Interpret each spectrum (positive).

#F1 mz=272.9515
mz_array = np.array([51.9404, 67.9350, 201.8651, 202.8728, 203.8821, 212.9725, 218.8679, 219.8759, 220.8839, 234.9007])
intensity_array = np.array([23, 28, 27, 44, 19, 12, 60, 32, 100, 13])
Reads as inorganic or metal-containing ion. Confidence 0.80. The spectrum may be mixed. Observed at 1021 s. Energy setting: 32.

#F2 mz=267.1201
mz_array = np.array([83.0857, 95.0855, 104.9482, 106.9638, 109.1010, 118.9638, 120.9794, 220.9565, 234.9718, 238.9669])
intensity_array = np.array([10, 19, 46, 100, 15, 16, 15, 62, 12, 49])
Small ions: 109.1010 C8H13+, 95.0855 C7H11+, 83.0857 C6H11+. The spectrum may be mixed. Observed at 1016 s. Energy setting: 32.

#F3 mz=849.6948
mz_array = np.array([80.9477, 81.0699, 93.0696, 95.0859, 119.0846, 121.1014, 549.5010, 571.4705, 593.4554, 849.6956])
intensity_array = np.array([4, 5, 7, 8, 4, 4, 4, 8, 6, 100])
Tentative composition C53H94NaO6+. Observed at 1019 s. Energy setting: 32.

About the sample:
Organism: Homo sapiens
MS platform: Thermo Q Exactive HF-X Orbitrap
Birth outcome: Not-live birth
Clinical group: low semen quality
Material: seminal plasma
Run details: seminal quality: LSQ
Dataset: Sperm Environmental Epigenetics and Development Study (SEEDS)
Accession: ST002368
